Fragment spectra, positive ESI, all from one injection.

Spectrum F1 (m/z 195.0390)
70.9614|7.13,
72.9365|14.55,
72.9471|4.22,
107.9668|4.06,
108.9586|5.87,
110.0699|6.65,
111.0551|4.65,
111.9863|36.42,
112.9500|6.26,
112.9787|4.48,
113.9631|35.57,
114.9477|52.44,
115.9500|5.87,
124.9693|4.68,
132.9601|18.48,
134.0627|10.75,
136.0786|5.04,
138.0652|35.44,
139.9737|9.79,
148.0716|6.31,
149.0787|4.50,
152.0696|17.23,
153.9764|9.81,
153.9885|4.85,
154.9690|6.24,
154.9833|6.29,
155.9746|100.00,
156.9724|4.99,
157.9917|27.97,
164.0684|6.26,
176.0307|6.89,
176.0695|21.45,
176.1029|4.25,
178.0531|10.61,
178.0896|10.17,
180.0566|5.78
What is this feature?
Reads as inorganic or metal-containing ion. Estimated probability 0.80. Observed at 0.6 min.

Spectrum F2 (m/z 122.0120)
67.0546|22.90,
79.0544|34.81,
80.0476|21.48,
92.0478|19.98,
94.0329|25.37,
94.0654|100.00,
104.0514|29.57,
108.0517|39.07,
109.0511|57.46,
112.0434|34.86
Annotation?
No annotation. Observed at 0.6 min.

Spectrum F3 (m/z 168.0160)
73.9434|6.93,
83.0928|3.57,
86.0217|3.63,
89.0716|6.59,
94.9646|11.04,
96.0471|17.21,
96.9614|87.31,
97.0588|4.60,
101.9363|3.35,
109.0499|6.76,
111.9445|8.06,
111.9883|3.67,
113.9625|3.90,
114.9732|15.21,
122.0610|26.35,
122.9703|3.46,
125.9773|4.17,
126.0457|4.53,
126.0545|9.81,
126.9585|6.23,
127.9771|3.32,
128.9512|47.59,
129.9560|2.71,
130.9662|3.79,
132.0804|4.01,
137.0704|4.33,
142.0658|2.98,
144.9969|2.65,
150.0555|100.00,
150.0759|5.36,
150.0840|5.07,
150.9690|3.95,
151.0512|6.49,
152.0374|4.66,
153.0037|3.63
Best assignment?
No confident match or formula. Observed at 0.6 min.

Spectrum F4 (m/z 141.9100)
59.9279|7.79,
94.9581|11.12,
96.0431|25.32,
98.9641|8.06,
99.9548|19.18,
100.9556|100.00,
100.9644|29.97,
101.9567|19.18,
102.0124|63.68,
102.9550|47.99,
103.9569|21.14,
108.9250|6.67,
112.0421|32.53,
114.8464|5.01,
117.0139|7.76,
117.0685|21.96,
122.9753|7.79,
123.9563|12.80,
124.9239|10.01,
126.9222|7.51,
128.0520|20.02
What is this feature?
Reads as inorganic or metal-containing ion. Estimated probability 0.65. Observed at 0.6 min.

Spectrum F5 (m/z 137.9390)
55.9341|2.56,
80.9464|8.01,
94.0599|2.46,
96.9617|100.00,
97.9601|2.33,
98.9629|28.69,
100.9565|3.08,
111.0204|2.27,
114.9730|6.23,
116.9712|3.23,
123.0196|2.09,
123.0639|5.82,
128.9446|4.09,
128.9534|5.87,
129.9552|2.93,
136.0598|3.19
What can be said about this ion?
Reads as inorganic or metal-containing ion. Estimated probability 0.80. Observed at 0.6 min.

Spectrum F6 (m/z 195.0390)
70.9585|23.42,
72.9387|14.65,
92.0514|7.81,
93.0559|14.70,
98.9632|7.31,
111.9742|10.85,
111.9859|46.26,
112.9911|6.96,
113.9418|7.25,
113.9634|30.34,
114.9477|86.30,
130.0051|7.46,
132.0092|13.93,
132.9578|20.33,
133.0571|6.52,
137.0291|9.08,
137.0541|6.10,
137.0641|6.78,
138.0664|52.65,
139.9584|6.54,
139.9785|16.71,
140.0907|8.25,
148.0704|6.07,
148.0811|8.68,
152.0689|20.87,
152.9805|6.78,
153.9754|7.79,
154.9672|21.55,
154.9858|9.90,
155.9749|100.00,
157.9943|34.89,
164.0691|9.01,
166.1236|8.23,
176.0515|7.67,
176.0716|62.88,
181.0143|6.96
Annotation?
Reads as inorganic or metal-containing ion. Estimated probability 0.80. Observed at 0.6 min.

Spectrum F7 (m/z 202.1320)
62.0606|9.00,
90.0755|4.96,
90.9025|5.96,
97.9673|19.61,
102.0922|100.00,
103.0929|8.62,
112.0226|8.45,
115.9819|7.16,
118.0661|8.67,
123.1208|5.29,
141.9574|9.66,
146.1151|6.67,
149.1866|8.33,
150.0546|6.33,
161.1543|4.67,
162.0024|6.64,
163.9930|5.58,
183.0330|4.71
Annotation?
No confident match or formula. Observed at 0.6 min.

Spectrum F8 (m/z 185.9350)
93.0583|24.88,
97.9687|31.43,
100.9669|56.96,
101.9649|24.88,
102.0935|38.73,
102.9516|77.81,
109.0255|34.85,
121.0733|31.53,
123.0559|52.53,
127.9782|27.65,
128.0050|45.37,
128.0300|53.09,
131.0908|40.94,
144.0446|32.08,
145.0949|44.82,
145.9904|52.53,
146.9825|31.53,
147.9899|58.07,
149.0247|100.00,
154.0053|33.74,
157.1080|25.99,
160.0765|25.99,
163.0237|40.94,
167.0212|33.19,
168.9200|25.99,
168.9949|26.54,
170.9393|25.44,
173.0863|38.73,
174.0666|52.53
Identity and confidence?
No annotation. Observed at 0.6 min.

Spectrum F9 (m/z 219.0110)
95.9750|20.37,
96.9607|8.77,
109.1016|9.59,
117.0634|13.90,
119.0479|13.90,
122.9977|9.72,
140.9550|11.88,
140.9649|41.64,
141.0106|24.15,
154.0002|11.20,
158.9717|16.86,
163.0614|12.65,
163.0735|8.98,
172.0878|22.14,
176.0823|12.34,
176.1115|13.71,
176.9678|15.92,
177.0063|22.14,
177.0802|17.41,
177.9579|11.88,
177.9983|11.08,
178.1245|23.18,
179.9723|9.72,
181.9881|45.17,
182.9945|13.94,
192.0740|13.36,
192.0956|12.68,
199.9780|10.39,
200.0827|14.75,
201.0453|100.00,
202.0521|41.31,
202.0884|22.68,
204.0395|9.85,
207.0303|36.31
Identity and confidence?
Mass differences fit C6H6 to 140.9649. Observed at 0.6 min.

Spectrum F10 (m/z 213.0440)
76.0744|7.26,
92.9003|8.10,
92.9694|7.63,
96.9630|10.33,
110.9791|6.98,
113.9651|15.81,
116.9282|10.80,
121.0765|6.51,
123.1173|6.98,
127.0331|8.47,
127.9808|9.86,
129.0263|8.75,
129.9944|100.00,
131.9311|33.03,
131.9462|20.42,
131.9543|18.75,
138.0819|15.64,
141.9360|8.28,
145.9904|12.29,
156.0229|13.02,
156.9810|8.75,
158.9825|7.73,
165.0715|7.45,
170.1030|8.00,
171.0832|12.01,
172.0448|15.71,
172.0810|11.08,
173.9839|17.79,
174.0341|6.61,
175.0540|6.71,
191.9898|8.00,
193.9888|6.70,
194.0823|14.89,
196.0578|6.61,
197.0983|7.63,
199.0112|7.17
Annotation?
Small ions: 121.0765 C7H9N2+. Observed at 0.6 min.

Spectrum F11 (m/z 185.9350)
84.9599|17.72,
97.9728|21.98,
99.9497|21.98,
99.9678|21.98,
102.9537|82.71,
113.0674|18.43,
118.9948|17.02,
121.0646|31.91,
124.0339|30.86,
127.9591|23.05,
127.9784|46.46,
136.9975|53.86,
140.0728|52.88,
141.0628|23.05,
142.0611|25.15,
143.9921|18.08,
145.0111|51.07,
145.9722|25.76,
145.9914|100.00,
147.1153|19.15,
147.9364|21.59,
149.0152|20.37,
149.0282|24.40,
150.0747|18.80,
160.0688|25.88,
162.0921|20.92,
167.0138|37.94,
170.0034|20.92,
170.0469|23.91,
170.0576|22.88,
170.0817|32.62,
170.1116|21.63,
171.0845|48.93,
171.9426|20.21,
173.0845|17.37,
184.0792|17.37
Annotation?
No annotation. Observed at 0.6 min.

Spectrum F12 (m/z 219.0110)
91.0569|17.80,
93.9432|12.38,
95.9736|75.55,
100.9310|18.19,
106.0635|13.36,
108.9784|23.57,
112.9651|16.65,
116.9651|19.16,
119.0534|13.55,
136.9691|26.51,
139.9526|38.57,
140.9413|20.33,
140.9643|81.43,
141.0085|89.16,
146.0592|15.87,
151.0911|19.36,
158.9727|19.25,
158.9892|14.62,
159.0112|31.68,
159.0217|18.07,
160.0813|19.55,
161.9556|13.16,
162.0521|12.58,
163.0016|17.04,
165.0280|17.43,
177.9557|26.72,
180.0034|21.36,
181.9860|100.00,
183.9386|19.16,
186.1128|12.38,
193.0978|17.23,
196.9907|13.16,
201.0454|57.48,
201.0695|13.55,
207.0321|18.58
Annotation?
Mass differences fit C2H4O2 to 158.9892, C6H6 to 140.9643. Observed at 0.6 min.

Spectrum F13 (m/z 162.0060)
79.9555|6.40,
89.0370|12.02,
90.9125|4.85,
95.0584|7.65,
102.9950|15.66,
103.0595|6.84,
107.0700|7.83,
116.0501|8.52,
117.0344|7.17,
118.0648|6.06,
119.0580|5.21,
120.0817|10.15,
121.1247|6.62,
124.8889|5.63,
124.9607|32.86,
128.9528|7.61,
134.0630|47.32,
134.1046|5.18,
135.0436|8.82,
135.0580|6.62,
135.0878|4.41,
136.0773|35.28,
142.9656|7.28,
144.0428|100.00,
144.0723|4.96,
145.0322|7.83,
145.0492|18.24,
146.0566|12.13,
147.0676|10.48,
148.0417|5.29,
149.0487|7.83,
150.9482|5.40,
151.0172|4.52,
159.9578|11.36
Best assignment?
Unassigned. Observed at 0.6 min.

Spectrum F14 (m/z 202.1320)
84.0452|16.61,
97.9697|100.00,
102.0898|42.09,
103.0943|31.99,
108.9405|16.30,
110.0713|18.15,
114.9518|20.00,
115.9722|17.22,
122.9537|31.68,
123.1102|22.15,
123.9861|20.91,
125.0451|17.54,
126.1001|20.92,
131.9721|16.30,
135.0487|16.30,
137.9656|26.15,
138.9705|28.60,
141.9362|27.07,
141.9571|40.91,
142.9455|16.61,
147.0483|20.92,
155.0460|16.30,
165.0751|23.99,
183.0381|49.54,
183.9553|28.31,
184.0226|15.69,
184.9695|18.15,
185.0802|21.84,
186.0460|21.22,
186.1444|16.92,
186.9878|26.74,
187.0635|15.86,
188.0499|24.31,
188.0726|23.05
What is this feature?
Small ions: 110.0713 C5H8N3+. Possible markers: 110.0713 (histidine immonium). Observed at 0.6 min.

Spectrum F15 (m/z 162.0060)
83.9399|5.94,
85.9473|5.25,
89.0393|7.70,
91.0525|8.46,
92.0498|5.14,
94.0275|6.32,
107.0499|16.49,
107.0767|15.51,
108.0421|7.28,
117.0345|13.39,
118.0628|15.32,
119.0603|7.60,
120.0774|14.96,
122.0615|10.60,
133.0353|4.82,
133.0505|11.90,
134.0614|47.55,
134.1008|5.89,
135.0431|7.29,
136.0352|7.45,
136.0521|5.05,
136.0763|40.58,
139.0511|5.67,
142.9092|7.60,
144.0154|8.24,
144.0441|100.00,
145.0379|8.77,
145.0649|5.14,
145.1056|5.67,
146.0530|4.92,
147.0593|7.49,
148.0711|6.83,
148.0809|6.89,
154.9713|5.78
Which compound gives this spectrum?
Unassigned. Observed at 0.6 min.

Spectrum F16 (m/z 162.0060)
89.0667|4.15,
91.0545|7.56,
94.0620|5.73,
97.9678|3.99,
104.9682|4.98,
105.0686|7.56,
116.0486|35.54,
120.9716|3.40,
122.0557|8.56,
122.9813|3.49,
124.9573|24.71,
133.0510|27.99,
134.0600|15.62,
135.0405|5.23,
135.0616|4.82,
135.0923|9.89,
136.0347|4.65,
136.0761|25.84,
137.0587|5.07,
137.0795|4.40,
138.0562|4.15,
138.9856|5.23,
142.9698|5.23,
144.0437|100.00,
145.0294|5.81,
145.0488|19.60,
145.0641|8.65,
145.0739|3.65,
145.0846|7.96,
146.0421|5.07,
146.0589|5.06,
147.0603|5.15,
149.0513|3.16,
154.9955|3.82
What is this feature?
Not annotated. Observed at 0.7 min.

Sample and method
Organism: Lecanicillium psalliotae
Mass spectrometer: Xevo TQ MS
Study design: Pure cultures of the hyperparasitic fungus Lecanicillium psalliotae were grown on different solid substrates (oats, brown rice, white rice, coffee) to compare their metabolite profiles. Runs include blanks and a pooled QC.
Medium: coffee
Strain: H35
Title: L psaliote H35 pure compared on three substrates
Tags: Hyperparasite fungi
MassIVE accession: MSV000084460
